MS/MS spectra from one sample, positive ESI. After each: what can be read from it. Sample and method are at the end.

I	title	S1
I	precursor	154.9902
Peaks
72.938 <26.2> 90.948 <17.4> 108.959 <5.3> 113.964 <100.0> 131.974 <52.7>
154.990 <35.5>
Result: Likely inorganic or metal-containing ion. Eluted at 6.3 min.

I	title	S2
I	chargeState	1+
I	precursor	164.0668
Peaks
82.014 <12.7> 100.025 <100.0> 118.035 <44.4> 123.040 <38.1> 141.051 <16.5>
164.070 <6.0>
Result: Probably not a sample metabolite as such: magnesium adduct ion, MgC6H10N3O+. Eluted at 6.4 min.

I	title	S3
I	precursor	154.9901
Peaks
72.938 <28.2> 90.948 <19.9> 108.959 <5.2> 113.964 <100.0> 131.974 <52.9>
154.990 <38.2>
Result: Likely inorganic or metal-containing ion. Eluted at 6.5 min.

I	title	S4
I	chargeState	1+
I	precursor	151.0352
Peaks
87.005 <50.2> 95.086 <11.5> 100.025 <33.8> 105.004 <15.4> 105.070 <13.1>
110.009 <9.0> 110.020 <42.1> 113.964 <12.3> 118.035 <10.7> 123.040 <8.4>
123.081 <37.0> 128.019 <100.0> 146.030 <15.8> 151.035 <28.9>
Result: No annotation. Eluted at 6.5 min.

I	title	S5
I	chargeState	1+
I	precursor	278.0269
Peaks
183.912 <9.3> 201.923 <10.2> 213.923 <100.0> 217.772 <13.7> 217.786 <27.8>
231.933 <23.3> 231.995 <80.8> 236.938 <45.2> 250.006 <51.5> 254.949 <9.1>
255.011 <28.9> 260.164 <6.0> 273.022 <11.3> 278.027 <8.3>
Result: Likely inorganic or metal-containing ion. Eluted at 6.4 min.

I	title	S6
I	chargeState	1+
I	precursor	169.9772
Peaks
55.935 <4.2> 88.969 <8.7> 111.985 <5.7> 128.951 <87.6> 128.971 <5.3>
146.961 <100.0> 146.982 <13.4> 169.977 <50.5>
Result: Likely inorganic or metal-containing ion. Eluted at 6.2 min.

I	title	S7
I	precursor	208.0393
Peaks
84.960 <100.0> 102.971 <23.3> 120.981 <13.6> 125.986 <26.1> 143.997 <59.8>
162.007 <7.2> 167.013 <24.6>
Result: Probably not a sample metabolite as such: calcium adduct ion, CaC7H10N3O2+. Eluted at 6.2 min.

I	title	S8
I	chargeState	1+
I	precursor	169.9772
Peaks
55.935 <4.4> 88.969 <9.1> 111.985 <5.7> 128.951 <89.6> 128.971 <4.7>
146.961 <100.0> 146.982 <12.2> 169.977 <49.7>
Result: Likely inorganic or metal-containing ion. Eluted at 6.4 min.

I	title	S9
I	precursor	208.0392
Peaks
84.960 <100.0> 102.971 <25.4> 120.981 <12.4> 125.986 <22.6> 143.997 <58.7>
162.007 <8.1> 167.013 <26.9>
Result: Probably not a sample metabolite as such: calcium adduct ion, CaC7H10N3O2+. Eluted at 6.3 min.

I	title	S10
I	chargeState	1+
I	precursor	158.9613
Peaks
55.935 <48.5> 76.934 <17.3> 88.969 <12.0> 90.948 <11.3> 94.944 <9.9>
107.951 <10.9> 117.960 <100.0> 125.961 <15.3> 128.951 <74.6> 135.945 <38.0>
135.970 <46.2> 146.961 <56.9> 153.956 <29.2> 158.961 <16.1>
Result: Likely inorganic or metal-containing ion. Eluted at 6.5 min.

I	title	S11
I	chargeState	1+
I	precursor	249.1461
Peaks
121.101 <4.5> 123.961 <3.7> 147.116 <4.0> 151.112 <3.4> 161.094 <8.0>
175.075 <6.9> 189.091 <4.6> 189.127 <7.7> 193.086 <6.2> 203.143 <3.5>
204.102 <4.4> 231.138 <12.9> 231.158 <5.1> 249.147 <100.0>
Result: The ion is C13H22NaO3+. This ion alone may not settle the call. Eluted at 6.2 min.

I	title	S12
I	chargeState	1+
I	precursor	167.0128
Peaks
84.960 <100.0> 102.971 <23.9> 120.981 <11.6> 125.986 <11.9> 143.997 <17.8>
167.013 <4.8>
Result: Likely inorganic or metal-containing ion. Eluted at 6.3 min.

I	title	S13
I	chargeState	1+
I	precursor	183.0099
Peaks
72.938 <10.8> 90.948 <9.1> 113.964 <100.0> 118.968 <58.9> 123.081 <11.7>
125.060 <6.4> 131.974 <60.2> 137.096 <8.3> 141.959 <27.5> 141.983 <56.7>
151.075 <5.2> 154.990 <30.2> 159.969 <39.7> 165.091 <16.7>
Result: Likely inorganic or metal-containing ion. Eluted at 6.4 min.

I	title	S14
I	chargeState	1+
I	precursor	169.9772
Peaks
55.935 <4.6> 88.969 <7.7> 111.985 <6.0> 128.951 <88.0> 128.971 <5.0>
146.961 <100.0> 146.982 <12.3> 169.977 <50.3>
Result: Likely inorganic or metal-containing ion. Eluted at 6.5 min.

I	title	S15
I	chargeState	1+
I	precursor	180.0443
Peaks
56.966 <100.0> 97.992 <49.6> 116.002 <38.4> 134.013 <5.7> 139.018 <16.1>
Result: Probably not a sample metabolite as such: calcium adduct ion, CaC6H10N3O+. Eluted at 6.4 min.

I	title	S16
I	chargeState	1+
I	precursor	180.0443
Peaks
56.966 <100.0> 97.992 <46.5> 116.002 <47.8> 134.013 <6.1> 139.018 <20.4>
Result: Probably not a sample metabolite as such: calcium adduct ion, CaC6H10N3O+. Eluted at 6.3 min.

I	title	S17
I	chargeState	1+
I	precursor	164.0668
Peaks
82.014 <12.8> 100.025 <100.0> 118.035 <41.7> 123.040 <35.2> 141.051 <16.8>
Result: Probably not a sample metabolite as such: magnesium adduct ion, MgC6H10N3O+. Eluted at 6.3 min.

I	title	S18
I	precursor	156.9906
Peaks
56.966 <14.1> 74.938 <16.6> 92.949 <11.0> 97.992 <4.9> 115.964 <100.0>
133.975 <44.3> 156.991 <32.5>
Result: Likely inorganic or metal-containing ion. Eluted at 6.5 min.

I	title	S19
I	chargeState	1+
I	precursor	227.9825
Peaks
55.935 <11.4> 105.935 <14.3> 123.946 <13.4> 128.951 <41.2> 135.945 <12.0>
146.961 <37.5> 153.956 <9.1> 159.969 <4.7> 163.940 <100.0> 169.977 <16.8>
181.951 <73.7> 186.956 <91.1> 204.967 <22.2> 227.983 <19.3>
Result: Likely inorganic or metal-containing ion. Eluted at 6.5 min.

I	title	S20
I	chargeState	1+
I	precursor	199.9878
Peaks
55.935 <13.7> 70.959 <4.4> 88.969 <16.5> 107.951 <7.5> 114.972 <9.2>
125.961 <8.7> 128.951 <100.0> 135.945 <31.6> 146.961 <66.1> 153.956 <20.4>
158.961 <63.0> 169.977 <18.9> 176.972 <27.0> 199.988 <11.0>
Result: Likely inorganic or metal-containing ion. Eluted at 6.4 min.

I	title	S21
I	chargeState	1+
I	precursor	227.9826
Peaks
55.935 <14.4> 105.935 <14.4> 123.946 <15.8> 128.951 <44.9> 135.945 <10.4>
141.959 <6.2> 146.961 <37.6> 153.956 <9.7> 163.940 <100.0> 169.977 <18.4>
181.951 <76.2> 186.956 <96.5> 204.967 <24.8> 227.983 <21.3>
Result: Likely inorganic or metal-containing ion. Eluted at 6.3 min.

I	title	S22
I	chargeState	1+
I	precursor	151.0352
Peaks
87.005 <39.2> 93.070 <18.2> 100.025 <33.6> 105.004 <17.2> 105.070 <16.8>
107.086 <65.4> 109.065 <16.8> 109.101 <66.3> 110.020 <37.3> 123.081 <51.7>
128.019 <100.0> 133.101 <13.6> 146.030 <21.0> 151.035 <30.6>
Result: Not annotated. Eluted at 6.3 min.

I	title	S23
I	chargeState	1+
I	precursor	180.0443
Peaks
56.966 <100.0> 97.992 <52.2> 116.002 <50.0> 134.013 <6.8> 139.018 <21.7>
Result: Probably not a sample metabolite as such: calcium adduct ion, CaC6H10N3O+. Eluted at 6.5 min.

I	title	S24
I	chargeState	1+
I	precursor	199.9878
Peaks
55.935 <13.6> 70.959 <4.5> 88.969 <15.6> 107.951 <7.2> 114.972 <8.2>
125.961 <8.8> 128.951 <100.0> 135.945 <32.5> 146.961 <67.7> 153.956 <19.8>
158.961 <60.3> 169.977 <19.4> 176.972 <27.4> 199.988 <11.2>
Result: Likely inorganic or metal-containing ion. Eluted at 6.3 min.

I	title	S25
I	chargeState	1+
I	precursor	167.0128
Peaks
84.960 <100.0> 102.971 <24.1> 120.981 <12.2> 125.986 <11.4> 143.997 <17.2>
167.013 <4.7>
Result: Likely inorganic or metal-containing ion. Eluted at 6.4 min.

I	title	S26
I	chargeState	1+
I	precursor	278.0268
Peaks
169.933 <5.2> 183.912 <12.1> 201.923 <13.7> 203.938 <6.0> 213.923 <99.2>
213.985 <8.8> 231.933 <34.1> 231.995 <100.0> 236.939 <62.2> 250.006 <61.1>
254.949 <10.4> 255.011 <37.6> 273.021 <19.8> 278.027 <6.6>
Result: Likely metal adduct ion. Eluted at 6.3 min.

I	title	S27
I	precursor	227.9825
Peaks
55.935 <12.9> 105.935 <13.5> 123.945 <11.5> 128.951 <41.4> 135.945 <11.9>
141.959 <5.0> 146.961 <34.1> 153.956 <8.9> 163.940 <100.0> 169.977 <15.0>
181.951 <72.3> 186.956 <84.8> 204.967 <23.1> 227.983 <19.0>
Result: Likely inorganic or metal-containing ion. Eluted at 6.4 min.

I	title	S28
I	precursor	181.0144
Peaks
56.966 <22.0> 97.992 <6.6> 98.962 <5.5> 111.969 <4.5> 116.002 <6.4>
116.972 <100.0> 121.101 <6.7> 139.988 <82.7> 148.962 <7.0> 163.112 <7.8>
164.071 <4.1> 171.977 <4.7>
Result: Likely inorganic or metal-containing ion. Eluted at 6.2 min.

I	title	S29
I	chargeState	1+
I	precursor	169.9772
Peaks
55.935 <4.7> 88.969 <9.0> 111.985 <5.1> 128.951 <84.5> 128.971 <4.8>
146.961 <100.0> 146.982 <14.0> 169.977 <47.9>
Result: Likely inorganic or metal-containing ion. Eluted at 6.3 min.

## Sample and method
Source given for the study: Synechococcus and Environmental
Mass spectrometer: Q-Exactive HF
Preparation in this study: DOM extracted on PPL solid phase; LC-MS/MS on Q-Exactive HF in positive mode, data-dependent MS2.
Method: Q-Exactive HF, positive mode, MS2
Study: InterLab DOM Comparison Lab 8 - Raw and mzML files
Keywords: InterLab DOM Samples
Repository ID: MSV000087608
